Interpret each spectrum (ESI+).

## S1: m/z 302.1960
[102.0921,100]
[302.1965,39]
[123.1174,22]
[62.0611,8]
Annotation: By mass alone: 123.1174 C9H15+, 102.0921 C5H12NO+, 62.0611 C2H8NO+. Retention 3.7 min.

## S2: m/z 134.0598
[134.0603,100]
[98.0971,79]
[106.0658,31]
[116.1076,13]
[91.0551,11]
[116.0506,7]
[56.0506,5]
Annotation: By mass alone: 116.0506 C8H6N+, 106.0658 C7H8N+, 91.0551 C7H7+, 56.0506 C3H6N+. Retention 3.8 min.

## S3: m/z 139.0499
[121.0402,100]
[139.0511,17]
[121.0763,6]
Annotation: Unassigned. Retention 3.6 min.

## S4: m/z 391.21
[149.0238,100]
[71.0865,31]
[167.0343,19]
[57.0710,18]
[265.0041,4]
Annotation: By mass alone: 71.0865 C5H11+, 57.0710 C4H9+. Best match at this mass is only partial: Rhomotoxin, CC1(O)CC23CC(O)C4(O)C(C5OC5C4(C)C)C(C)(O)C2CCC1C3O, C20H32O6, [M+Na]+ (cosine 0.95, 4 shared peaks). Retention 4.2 min.

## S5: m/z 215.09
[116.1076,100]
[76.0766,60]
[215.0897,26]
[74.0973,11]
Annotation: By mass alone: 76.0766 C3H10NO+. Retention 4.1 min.

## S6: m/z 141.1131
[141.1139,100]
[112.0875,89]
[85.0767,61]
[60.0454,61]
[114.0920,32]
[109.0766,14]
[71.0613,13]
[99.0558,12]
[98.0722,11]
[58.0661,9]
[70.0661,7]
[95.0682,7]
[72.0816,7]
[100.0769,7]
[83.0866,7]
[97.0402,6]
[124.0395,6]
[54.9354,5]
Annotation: By mass alone: 109.0766 C6H9N2+, 85.0767 C4H9N2+, 72.0816 C4H10N+, 71.0613 C3H7N2+, 70.0661 C4H8N+, 58.0661 C3H8N+. Retention 4.2 min.

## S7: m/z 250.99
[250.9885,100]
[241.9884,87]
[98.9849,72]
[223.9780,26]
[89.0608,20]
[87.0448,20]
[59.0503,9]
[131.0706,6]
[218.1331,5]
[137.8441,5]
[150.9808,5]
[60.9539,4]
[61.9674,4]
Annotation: Likely inorganic or metal-containing ion. Estimated probability 0.80. Retention 3.9 min.

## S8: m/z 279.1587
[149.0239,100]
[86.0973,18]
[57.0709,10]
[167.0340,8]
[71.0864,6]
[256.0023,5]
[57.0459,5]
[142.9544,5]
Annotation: By mass alone: 86.0973 C5H12N+, 71.0864 C5H11+, 57.0709 C4H9+, 57.0459 C2H5N2+. Often a marker: 86.0973 (leucine or isoleucine immonium); isomers are possible. Retention 4.2 min.

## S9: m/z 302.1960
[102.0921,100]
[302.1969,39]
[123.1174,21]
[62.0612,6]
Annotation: By mass alone: 123.1174 C9H15+, 102.0921 C5H12NO+, 62.0612 C2H8NO+. Retention 4.0 min.

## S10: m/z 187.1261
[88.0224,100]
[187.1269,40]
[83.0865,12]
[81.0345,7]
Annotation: By mass alone: 83.0865 C6H11+. Retention 3.9 min.

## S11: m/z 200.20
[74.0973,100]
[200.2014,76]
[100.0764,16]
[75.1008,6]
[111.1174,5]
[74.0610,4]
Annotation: By mass alone: 111.1174 C8H15+, 74.0973 C4H12N+. Retention 4.0 min.

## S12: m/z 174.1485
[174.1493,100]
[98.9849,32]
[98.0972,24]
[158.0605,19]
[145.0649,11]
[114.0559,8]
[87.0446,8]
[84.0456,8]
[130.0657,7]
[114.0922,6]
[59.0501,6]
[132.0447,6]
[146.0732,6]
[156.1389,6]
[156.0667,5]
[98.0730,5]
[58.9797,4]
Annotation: By mass alone: 114.0922 C6H12NO+, 98.0972 C6H12N+, 87.0446 C4H7O2+, 59.0501 C3H7O+. Retention 3.6 min.

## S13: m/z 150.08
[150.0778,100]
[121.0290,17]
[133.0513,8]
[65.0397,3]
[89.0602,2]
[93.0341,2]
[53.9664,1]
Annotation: No annotation. Retention 3.7 min.

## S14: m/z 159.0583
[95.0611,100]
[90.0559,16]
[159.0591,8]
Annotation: By mass alone: 95.0611 C5H7N2+. Retention 3.8 min.

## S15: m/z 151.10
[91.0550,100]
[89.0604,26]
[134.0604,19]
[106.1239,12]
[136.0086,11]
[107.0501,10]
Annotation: By mass alone: 107.0501 C7H7O+, 91.0550 C7H7+. Often a marker: 91.0550 (benzyl or tropylium); isomers are possible. Retention 4.3 min.

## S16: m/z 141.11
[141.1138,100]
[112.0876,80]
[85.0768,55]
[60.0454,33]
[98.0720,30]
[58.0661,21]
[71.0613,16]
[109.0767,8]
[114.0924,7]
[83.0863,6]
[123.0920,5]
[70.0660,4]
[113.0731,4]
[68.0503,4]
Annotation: No confident match or formula. Retention 3.9 min.

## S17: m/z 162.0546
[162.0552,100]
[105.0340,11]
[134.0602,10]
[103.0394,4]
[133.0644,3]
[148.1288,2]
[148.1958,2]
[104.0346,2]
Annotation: By mass alone: 103.0394 C4H7O3+. Retention 3.7 min.

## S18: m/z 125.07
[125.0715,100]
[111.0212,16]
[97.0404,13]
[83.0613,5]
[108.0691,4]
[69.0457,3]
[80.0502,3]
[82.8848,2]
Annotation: By mass alone: 97.0404 C4H5N2O+, 83.0613 C4H7N2+, 80.0502 C5H6N+, 69.0457 C3H5N2+. Retention 4.3 min.

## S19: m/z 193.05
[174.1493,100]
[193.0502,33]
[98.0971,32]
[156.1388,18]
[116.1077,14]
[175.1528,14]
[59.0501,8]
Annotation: By mass alone: 59.0501 C3H7O+. Retention 4.0 min.

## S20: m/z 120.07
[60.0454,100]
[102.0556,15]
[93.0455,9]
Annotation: Unassigned. Retention 4.0 min.

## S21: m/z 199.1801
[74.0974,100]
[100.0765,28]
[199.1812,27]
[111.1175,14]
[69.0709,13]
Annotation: By mass alone: 111.1175 C8H15+, 100.0765 C5H10NO+, 74.0974 C4H12N+, 69.0709 C5H9+. Retention 4.2 min.

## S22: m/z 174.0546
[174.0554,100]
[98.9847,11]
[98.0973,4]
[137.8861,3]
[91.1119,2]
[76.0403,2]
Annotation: Unknown. Retention 4.3 min.

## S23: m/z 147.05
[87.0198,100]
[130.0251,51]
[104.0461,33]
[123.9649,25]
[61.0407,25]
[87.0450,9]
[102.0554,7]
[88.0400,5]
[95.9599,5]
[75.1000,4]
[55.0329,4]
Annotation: By mass alone: 87.0450 C4H7O2+. Retention 3.6 min.

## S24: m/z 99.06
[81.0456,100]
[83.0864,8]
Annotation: Not annotated. Retention 4.4 min.

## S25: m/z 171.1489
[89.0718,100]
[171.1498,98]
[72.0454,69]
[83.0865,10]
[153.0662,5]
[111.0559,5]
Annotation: By mass alone: 89.0718 C3H9N2O+, 83.0865 C6H11+, 72.0454 C3H6NO+. Retention 4.3 min.

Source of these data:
Organism or sample type: Rhodospirillales_bacterium
Instrument: Q Exactive
Preparation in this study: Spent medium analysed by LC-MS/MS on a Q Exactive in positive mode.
Method: Q Exactive, positive mode, LC-MS/MS
Material: spent medium
Strain: URHD0017
Treatment: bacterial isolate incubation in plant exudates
Data set: Avena isolates exudates uptake
